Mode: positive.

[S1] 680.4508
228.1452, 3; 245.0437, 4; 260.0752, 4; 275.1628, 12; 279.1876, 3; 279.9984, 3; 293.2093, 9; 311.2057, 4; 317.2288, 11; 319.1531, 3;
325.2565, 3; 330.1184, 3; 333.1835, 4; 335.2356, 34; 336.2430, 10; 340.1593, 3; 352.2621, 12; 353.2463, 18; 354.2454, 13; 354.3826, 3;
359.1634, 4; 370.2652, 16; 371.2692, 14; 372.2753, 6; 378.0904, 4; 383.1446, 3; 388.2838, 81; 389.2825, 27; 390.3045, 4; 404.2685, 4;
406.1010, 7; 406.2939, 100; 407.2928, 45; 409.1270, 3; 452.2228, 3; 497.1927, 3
Candidate ion formulas, none certain: C34H67NO10P+ 0.25. Elutes at 786 s.

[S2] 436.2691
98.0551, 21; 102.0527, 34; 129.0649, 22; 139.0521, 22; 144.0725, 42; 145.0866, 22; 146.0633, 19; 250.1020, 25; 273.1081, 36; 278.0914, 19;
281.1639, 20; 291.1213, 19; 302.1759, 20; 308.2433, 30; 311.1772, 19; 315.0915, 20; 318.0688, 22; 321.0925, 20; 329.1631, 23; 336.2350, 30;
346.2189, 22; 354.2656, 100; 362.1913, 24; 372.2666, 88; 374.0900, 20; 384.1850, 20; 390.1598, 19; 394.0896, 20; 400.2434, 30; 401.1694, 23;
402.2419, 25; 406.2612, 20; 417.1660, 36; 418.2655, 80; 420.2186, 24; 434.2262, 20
Neutral losses: 2 H2O to 400.2434. Fragments with one fitting formula: 102.0527 C4H8NO2+. Elutes at 793 s.

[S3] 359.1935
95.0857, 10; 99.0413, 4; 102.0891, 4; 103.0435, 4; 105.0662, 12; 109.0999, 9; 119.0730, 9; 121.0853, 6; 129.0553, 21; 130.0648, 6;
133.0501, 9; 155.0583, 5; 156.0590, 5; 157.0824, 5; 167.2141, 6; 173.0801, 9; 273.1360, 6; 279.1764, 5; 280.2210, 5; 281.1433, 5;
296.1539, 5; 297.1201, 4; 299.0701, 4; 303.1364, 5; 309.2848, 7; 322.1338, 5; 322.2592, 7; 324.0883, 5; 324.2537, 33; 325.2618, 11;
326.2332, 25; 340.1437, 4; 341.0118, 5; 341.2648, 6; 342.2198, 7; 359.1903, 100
Neutral losses: C6H6 to 281.1433. Fragments with one fitting formula: 95.0857 C7H11+. Elutes at 795 s.

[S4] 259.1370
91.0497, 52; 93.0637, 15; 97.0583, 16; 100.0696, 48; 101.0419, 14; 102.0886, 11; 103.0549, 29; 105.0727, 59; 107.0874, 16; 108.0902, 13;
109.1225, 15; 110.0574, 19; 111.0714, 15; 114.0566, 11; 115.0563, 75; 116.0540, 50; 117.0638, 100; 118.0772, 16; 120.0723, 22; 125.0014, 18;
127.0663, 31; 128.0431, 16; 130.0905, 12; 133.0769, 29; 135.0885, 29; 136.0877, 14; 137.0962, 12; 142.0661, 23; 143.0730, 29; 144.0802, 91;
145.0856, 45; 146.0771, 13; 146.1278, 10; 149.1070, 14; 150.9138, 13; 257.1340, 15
Fragments with one fitting formula: 146.1278 C6H16N3O+, 117.0638 C4H9N2O2+. Elutes at 796 s.

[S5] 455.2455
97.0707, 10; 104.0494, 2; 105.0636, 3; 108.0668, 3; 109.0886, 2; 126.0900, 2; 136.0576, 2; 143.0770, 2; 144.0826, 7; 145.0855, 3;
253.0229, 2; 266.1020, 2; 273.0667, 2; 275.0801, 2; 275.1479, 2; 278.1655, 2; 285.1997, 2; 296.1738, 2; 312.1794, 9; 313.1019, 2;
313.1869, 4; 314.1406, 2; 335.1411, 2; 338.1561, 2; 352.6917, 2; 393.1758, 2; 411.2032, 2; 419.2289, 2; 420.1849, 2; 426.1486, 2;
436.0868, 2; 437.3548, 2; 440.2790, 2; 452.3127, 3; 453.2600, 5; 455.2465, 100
Fragments with one fitting formula: 105.0636 C3H9N2O2+. Elutes at 811 s.

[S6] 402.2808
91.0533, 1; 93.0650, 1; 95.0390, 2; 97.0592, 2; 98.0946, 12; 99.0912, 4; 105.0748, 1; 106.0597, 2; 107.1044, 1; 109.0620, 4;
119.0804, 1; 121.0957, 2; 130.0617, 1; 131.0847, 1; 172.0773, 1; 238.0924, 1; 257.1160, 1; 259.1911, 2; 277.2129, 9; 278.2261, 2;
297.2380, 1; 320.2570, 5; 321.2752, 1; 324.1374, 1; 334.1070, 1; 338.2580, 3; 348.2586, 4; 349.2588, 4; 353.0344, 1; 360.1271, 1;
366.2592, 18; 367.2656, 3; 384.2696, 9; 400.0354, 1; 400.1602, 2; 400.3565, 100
Neutral losses: 2 H2O to 366.2592. Fragments with one fitting formula: 98.0946 C6H12N+. Elutes at 823 s.

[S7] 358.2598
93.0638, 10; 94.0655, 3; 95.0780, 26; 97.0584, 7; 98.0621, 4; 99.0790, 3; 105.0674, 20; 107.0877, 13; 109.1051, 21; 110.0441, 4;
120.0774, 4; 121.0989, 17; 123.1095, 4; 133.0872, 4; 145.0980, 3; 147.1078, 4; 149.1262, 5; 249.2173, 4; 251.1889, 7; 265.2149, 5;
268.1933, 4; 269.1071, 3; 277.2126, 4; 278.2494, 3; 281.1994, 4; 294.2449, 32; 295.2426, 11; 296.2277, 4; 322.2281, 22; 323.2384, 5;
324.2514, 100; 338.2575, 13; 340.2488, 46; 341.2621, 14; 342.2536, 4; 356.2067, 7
Tentative composition C19H36NO5+. Elutes at 844 s.

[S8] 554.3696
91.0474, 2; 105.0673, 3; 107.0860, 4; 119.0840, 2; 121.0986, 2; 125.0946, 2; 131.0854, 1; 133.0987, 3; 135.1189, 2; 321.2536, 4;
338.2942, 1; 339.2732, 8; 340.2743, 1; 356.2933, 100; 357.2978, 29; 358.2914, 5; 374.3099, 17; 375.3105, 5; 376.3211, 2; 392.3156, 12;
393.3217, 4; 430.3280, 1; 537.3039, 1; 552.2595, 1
C30H52NO8+; most likely C30H51NO8 as [M+H]+. No structure assigned. Confidence 0.74. Elutes at 853 s.
Peak formulas, by exact mass: 356.2933 = C24H38NO+; 358.2914 = C20H40NO4+; 392.3156 = C24H42NO3+

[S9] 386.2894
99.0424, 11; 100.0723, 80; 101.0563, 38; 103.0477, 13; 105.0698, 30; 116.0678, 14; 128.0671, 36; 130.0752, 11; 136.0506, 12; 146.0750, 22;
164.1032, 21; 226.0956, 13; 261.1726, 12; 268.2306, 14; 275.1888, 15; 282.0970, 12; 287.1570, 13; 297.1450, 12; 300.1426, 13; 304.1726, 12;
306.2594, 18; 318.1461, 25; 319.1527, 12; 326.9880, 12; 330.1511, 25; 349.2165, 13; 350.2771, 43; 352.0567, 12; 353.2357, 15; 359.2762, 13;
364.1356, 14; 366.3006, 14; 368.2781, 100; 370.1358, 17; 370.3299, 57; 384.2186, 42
Neutral losses: H2O to 368.2781, HCN to 359.2762. Elutes at 858 s.

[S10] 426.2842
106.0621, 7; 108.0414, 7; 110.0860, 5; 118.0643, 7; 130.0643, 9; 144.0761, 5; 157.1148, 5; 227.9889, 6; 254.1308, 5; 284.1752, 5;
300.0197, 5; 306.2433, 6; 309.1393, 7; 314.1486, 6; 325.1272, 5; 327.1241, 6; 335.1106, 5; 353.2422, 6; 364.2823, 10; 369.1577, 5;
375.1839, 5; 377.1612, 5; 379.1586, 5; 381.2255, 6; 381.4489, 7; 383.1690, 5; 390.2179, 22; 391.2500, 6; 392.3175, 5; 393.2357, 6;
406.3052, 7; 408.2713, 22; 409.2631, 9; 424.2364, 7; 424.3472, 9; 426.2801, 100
Neutral losses: H2O to 408.2713, C2H7N to 381.2255. Elutes at 859 s.

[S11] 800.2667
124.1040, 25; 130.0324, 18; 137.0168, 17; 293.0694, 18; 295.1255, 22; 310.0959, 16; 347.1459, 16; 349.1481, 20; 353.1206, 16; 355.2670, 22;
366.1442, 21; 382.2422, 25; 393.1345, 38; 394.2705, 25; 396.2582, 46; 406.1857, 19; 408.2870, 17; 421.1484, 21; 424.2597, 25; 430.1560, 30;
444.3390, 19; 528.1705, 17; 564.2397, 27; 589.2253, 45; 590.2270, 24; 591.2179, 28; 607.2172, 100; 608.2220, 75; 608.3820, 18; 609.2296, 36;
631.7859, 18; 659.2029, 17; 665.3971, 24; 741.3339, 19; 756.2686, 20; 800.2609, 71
Neutral losses: CO2 to 756.2686. Elutes at 873 s.

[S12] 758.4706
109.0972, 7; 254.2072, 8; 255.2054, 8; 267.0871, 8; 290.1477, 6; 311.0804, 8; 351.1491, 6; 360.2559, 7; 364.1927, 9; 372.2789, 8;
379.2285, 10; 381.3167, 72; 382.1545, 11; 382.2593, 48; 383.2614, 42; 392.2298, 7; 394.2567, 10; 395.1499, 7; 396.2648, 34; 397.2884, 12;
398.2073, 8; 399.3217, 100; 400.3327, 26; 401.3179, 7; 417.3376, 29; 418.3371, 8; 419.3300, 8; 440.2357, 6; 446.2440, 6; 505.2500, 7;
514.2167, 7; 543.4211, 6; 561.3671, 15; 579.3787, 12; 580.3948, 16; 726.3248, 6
Tentative composition C39H68NO13+. Likely class: Steroids and steroid derivatives. Confidence 0.86. Elutes at 879 s.
Peak formulas, by exact mass: 254.2072 = C15H28NO2+; 267.0871 = C13H15O6+; 360.2559 = C22H34NO3+; 381.3167 = C27H41O+; 382.2593 = C21H36NO5+; 383.2614 = C18H39O8+; 392.2298 = C18H34NO8+; 394.2567 = C22H36NO5+; 396.2648 = C29H34N+; 398.2073 = C27H28NO2+; 399.3217 = C27H43O2+; 401.3179 = C30H41+; 417.3376 = C27H45O3+; 419.3300 = C23H47O6+; 561.3671 = C29H53O10+; 580.3948 = C36H54NO5+

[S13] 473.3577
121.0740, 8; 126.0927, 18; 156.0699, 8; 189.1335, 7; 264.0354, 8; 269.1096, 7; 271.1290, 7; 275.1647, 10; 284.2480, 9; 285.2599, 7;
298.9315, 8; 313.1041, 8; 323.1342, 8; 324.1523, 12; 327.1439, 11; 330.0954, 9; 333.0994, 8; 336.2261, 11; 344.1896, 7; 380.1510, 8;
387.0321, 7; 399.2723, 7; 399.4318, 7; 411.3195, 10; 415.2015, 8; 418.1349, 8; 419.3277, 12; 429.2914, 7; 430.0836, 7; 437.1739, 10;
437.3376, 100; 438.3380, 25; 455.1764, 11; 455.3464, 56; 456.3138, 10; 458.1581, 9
Candidate ion formulas, none certain: C25H49N2O6+ 0.35. Neutral losses: H2O to 455.3464, 2 H2O to 437.3376. Elutes at 880 s.

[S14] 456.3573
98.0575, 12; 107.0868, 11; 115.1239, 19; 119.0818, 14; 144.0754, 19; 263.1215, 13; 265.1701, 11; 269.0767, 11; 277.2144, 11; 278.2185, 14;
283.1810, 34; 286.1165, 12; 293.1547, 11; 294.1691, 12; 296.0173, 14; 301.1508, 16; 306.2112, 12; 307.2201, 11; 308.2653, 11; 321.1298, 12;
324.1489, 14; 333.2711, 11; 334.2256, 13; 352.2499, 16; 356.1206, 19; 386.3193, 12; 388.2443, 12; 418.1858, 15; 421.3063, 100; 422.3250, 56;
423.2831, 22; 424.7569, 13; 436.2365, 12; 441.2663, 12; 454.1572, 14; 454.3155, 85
Fragments with one fitting formula: 115.1239 C6H15N2+, 107.0868 C8H11+. Elutes at 883 s.

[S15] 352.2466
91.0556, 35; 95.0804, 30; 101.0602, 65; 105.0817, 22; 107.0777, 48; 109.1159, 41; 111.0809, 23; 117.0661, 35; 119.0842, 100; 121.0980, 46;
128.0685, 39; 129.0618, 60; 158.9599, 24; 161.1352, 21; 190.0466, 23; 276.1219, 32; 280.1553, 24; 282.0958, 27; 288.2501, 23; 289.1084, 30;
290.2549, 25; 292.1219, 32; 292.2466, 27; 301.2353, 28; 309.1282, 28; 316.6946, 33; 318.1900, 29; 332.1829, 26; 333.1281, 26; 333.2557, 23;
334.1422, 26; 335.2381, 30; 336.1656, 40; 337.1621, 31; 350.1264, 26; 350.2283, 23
Tentative composition C20H34NO4+. This ion alone may not settle the call. Much of the strong signal is not assigned to this ion. Elutes at 884 s.

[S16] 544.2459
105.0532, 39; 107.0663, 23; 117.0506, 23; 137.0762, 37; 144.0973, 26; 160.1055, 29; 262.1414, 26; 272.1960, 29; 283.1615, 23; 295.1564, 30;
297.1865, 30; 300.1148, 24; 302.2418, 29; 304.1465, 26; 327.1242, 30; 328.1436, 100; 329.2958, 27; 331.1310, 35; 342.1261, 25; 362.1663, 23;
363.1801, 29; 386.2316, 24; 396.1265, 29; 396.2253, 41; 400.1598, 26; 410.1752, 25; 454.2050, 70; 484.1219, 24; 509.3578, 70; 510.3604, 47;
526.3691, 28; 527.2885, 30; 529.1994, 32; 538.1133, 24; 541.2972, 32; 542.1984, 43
Fragments with one fitting formula: 160.1055 C6H14N3O2+, 105.0532 C4H9O3+. Elutes at 888 s.

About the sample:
Species: Bacillus
Instrument: micrOTOF-Q II
Study design: Marine bacteria isolates were grown in A1 liquid medium and extracted with ethyl acetate for molecular networking. Isolates are annotated with insecticidal and cytotoxic activity and origin.
Sample: insecticidal activity class: C; method: C18 reverse phase, ESI positive, micrOTOF-Q II; setting: marine, Antarctica; material: bacterial culture extract; medium: A1 liquid medium; extract: ethyl acetate
Project: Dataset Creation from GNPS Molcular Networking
